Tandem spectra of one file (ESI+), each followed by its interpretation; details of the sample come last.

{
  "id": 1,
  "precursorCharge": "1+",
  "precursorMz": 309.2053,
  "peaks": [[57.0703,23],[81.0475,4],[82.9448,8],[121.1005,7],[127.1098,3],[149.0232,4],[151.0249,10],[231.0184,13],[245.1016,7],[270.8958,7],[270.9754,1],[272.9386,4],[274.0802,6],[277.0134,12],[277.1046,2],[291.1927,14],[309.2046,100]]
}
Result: Ion formula probably C18H29O4+. This ion alone may not settle the call. It comes off at 15.5 min.

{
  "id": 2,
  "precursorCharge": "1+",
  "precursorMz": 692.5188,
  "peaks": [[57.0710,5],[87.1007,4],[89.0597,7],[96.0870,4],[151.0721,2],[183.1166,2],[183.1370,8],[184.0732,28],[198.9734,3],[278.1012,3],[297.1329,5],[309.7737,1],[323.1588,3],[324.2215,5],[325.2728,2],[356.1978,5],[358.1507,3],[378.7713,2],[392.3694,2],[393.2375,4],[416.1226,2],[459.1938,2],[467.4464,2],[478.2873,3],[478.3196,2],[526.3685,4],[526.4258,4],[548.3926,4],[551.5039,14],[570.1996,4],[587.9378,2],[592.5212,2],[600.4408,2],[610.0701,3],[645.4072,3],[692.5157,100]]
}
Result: Not annotated. It comes off at 15.5 min.

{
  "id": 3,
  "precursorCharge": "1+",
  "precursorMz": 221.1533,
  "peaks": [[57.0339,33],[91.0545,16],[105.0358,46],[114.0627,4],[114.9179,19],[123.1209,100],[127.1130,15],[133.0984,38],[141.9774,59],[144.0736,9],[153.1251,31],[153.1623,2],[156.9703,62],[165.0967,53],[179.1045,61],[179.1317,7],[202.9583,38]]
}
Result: The ion is C12H22NaO2+. This ion alone may not settle the call. Much of the strong signal is not assigned to this ion. It comes off at 15.5 min.

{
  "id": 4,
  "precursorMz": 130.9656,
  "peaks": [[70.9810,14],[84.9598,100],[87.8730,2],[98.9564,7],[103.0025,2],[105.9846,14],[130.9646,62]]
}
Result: Reads as inorganic or metal-containing ion. Confidence 0.80. It comes off at 15.5 min.

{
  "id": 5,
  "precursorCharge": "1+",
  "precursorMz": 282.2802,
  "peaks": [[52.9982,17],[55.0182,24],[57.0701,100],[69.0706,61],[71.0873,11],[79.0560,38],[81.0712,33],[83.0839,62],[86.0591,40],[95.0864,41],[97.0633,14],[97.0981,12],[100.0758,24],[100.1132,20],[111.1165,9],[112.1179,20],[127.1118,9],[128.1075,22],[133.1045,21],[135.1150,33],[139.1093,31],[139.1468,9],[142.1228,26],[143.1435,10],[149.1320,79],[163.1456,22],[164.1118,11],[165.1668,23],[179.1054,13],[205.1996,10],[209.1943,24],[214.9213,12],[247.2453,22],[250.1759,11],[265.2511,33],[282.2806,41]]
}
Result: A weak lead: FA 18:1 amide, C18H35NO, [M+H]+. Confidence 0.53. It comes off at 15.5 min.
Assigned peaks: 55.0182: C3H3O+; 57.0701: C4H9+; 69.0706: C5H9+; 81.0712: C6H9+; 83.0839: C6H11+ loss of C12H25NO; 86.0591: C4H8NO+ loss of C14H28; 95.0864: C7H11+ loss of C11H25NO; 97.0633: C6H9O+ loss of C12H27N; 100.0758: C5H10NO+ loss of C13H26; 100.1132: C6H14N+ loss of C12H22O; 111.1165: C8H15+ loss of C10H21NO; 127.1118: C8H15O+ loss of C10H21N; 128.1075: C7H14NO+ loss of C11H22; 139.1468: C10H19+ loss of C8H17NO; 142.1228: C8H16NO+ loss of C10H20; 143.1435: C9H19O+ loss of C9H17N; 149.1320: C11H17+ loss of C7H19NO; 265.2511: C18H33O+ loss of NH3; 282.2806: C18H36NO+ precursor

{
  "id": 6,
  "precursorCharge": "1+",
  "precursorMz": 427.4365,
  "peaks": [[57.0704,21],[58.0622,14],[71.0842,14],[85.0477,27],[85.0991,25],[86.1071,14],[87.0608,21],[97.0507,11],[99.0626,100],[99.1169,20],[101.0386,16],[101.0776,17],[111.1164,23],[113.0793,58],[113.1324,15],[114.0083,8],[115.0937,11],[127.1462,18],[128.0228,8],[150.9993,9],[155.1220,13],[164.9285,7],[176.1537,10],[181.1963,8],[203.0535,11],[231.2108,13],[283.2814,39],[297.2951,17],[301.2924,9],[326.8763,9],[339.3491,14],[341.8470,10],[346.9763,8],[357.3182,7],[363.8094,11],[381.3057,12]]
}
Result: No annotation. It comes off at 15.5 min.

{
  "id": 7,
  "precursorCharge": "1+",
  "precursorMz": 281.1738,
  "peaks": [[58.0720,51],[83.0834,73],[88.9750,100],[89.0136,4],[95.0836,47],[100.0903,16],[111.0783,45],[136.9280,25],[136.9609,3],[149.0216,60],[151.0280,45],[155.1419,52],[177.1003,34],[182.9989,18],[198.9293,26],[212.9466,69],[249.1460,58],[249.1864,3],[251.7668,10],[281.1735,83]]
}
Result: Ion formula probably C14H26NaO4+. A better scan would help confirm this. It comes off at 15.6 min.

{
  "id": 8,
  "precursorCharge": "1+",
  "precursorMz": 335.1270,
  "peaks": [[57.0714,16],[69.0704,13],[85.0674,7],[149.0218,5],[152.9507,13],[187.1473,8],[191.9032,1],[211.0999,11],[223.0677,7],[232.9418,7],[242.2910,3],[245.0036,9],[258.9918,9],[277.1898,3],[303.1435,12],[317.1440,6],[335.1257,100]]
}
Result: Ion formula probably C19H20NaO4+. A better scan would help confirm this. It comes off at 15.6 min.

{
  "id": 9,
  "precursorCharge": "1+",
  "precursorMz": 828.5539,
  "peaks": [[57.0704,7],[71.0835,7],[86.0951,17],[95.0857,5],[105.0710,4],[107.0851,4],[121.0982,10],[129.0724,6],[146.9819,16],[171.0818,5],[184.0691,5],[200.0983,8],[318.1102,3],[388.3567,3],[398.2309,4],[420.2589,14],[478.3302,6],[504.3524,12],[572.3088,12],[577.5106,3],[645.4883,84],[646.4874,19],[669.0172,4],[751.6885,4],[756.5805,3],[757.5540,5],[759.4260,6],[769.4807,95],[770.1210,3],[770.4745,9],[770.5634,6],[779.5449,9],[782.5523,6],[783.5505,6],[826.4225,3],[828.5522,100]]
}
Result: C46H80NNaO8P+; most likely C46H80NO8P as [M+Na]+. No structure assigned. Likely class: Glycerophospholipids. Confidence 0.75. It comes off at 15.7 min.
Assigned peaks: 57.0704: C4H9+; 86.0951: C5H12N+; 95.0857: C7H11+; 105.0710: C8H9+; 107.0851: C8H11+; 146.9819: C2H5NaO4P+; 171.0818: C12H11O+; 572.3088: C30H48NNaO6P+; 769.4807: C43H71NaO8P+ loss of C3H9N; 770.4745: C42H70NNaO8P+ loss of C4H10; 828.5522: C46H80NNaO8P+ precursor

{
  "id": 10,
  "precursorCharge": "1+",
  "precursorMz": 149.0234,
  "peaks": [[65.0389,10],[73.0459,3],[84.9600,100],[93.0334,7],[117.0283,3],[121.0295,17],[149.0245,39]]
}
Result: Ion formula probably C8H5O3+. Much of the strong signal is not assigned to this ion. It comes off at 15.7 min.

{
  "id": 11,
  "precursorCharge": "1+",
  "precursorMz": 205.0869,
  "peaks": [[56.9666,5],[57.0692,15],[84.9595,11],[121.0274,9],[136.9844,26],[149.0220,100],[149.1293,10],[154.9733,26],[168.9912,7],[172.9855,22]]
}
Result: The ion is C12H13O3+. Confidence 1.00. It comes off at 15.7 min.
Assigned peaks: 57.0692: C4H9+ loss of C8H4O3; 121.0274: C7H5O2+ loss of C5H8O; 149.0220: C8H5O3+ loss of C4H8
Possible structures for C12H14O4 [M+H-H2O]+ (probability): Diethyl phthalate, CCOC(=O)c1ccccc1C(=O)OCC (30%); Monobutyl phthalate, CCCCOC(=O)c1ccccc1C(=O)O (4%); not listed (66%)

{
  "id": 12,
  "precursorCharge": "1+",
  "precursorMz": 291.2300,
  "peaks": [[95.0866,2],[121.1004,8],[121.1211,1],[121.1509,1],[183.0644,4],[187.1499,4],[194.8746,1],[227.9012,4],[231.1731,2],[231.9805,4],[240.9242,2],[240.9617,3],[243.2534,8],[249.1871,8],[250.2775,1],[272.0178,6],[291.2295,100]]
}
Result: The ion is C17H32NaO2+. This ion alone may not settle the call. It comes off at 15.8 min.

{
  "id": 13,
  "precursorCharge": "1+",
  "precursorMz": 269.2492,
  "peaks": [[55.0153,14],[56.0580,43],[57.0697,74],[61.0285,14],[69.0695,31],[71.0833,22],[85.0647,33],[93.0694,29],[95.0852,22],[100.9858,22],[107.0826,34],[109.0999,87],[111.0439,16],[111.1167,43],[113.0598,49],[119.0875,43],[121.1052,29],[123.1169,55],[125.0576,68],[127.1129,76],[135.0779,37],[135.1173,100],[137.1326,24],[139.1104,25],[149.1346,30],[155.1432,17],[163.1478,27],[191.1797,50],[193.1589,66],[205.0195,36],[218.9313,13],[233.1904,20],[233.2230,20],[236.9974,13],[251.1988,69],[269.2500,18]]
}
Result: Ion formula probably C17H33O2+. Confidence 0.84. It comes off at 15.8 min.
Assigned peaks: 57.0697: C4H9+; 61.0285: C2H5O2+; 69.0695: C5H9+; 85.0647: C5H9O+ loss of C12H24O; 93.0694: C7H9+ loss of C10H24O2; 95.0852: C7H11+ loss of C10H22O2; 109.0999: C8H13+ loss of C9H20O2; 111.1167: C8H15+ loss of C9H18O2; 113.0598: C6H9O2+ loss of C11H24; 123.1169: C9H15+ loss of C8H18O2; 127.1129: C8H15O+ loss of C9H18O; 135.1173: C10H15+ loss of C7H18O2; 137.1326: C10H17+ loss of C7H16O2; 139.1104: C9H15O+ loss of C8H18O; 155.1432: C10H19O+ loss of C7H14O; 191.1797: C14H23+ loss of C3H10O2; 269.2500: C17H33O2+ precursor

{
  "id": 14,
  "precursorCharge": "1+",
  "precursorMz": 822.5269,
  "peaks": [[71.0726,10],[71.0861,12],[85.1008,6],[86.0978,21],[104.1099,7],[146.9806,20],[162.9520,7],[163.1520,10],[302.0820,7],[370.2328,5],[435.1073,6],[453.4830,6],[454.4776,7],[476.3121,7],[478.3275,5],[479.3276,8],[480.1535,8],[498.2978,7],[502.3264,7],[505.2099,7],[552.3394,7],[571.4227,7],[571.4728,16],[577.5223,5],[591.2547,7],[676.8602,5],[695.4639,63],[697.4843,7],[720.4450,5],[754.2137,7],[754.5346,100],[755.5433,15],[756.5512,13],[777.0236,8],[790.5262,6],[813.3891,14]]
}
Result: Not annotated. It comes off at 15.8 min.

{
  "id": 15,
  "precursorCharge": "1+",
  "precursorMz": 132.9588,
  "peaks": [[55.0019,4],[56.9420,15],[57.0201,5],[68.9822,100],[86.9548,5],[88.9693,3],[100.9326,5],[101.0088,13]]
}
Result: Reads as inorganic or metal-containing ion. Confidence 0.80. It comes off at 15.8 min.

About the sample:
Mass spectrometer: 6545 Q-TOF LC/MS
Sample: run type: blank
Project: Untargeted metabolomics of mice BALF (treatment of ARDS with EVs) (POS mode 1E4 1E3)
